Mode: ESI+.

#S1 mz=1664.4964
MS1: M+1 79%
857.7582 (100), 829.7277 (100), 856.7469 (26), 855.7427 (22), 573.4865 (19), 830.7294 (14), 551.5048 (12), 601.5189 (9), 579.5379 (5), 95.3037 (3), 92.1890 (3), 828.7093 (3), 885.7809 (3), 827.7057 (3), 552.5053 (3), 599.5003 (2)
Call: Best ion formula, uncertain: C104H200NaO12+. This ion alone may not settle the call. Much of the strong signal is not assigned to this ion. RT 18.0 min. Energy setting: 25.

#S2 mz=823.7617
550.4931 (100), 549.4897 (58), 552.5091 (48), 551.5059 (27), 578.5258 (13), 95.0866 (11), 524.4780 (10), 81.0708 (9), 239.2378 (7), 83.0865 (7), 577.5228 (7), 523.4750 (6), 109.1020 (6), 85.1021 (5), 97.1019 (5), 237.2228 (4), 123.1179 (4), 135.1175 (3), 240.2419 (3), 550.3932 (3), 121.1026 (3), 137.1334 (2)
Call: Ion formula C51H100NO6+; adduct and structure open. What was isolated is the M+1 isotope of that ion. RT 18.2 min. Energy setting: 25.

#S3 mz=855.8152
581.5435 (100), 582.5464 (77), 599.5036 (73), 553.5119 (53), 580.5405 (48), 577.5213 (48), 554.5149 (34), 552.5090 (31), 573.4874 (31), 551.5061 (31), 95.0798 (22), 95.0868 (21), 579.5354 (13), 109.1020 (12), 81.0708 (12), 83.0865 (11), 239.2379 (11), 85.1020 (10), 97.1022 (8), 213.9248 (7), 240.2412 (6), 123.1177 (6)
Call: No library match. No formula scored well. Small ions: 123.1177 C9H15+, 109.1020 C8H13+, 97.1022 C7H13+, 95.0868 C7H11+, 85.1020 C6H13+, 83.0865 C6H11+, 81.0708 C6H9+. The spectrum may be mixed. RT 18.3 min. Energy setting: 25.

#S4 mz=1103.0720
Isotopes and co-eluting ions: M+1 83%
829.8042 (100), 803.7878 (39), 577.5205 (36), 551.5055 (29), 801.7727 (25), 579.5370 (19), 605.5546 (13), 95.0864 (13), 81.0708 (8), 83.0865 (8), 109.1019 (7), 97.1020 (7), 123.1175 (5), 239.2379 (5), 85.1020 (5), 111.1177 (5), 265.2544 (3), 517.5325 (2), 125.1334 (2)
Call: Ion formula C71H140NO6+; adduct and structure open. RT 18.7 min. Energy setting: 25.

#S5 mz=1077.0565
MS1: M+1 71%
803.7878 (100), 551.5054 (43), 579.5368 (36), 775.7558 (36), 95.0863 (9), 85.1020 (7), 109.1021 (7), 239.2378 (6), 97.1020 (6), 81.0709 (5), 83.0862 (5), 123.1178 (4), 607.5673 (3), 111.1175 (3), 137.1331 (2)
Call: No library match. No formula scored well. Small ions: 109.1021 C8H13+, 97.1020 C7H13+, 95.0863 C7H11+, 85.1020 C6H13+, 81.0709 C6H9+. RT 18.8 min. Energy setting: 25.

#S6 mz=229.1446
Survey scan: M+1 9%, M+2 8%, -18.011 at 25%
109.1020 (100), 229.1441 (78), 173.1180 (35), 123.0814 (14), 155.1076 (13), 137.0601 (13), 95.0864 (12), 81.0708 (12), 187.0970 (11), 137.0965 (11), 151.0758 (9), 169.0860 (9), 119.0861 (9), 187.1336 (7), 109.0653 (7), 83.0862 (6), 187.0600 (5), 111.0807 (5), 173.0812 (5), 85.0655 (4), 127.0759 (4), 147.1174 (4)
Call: Ion C12H21O4+, likely [M+H]+ of C12H20O4; structure open. RT 19.4 min. Energy setting: 25.
Peaks:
- 81.0708 C6H9+
- 83.0862 C6H11+
- 85.0655 C5H9O+
- 95.0864 C7H11+
- 109.0653 C7H9O+
- 109.1020 C8H13+
- 111.0807 C7H11O+
- 119.0861 C9H11+
- 123.0814 C8H11O+
- 127.0759 C7H11O2+
- 137.0965 C9H13O+ (loss of C3H8O3)
- 147.1174 C11H15+ (loss of CH6O4)
- 151.0758 C9H11O2+ (loss of C3H10O2)
- 155.1076 C9H15O2+ (loss of C3H6O2)
- 173.1180 C9H17O3+ (loss of C3H4O)
- 187.1336 C10H19O3+ (loss of C2H2O)
- 229.1441 C12H21O4+ precursor

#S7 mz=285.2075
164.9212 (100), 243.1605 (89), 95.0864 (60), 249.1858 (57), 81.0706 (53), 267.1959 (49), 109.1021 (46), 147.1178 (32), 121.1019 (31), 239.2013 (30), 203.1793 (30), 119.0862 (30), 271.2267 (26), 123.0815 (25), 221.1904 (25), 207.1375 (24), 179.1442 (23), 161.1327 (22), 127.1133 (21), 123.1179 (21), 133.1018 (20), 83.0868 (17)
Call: Ion formula C16H29O4+; adduct and structure open. The spectrum may be mixed. RT 21.1 min. Energy setting: 25.
Peaks:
- 81.0706 C6H9+
- 83.0868 C6H11+
- 95.0864 C7H11+
- 109.1021 C8H13+
- 119.0862 C9H11+
- 121.1019 C9H13+
- 123.0815 C8H11O+
- 123.1179 C9H15+
- 127.1133 C8H15O+
- 133.1018 C10H13+
- 147.1178 C11H15+
- 179.1442 C12H19O+
- 243.1605 C13H23O4+ (loss of C3H6)

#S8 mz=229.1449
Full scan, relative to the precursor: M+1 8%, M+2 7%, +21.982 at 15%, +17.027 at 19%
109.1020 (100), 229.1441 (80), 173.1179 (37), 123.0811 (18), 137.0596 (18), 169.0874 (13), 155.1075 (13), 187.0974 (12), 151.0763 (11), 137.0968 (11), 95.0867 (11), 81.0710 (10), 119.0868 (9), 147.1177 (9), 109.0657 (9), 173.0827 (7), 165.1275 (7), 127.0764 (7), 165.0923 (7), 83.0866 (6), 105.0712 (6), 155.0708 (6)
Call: Ion C12H21O4+, likely [M+H]+ of C12H20O4; structure open. RT 21.9 min. Energy setting: 25.
Peaks:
- 81.0710 C6H9+
- 83.0866 C6H11+
- 95.0867 C7H11+
- 105.0712 C8H9+
- 109.0657 C7H9O+
- 109.1020 C8H13+
- 119.0868 C9H11+
- 123.0811 C8H11O+
- 127.0764 C7H11O2+
- 137.0968 C9H13O+ (loss of C3H8O3)
- 147.1177 C11H15+ (loss of CH6O4)
- 151.0763 C9H11O2+ (loss of C3H10O2)
- 155.0708 C8H11O3+ (loss of C4H10O)
- 155.1075 C9H15O2+ (loss of C3H6O2)
- 165.0923 C10H13O2+ (loss of C2H8O2)
- 169.0874 C9H13O3+ (loss of C3H8O)
- 173.0827 C8H13O4+ (loss of C4H8)
- 173.1179 C9H17O3+ (loss of C3H4O)
- 187.0974 C9H15O4+ (loss of C3H6)
- 229.1441 C12H21O4+ precursor

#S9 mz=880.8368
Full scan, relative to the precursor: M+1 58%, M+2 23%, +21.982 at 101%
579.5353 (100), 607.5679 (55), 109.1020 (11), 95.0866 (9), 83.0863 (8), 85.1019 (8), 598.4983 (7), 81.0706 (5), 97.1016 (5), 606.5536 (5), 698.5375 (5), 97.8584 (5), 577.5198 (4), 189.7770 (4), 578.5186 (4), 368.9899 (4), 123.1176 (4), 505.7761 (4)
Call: Ion formula C55H110NO6+; adduct and structure open. A better scan would help confirm this. RT 22.2 min. Energy setting: 25.

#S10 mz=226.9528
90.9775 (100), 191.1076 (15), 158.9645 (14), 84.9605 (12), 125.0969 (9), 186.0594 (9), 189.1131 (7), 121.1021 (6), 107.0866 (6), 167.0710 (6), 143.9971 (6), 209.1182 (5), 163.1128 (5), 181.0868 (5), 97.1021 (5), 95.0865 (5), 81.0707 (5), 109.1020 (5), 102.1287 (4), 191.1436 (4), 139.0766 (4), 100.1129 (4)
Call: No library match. No formula scored well. The spectrum may be mixed. RT 22.4 min. Energy setting: 25.

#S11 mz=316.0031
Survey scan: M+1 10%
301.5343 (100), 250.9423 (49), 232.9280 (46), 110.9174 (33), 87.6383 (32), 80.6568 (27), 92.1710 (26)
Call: Likely inorganic or metal-containing ion. A better scan would help confirm this. RT 24.0 min. Energy setting: 25.

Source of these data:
Organism: Mus musculus
Mass spectrometer: Thermo Q Exactive Plus Orbitrap
Time: 16 weeks
Method: positive mode, reversed phase C18
Treatment: normal diet
Material: liver
Genotype: wild type
This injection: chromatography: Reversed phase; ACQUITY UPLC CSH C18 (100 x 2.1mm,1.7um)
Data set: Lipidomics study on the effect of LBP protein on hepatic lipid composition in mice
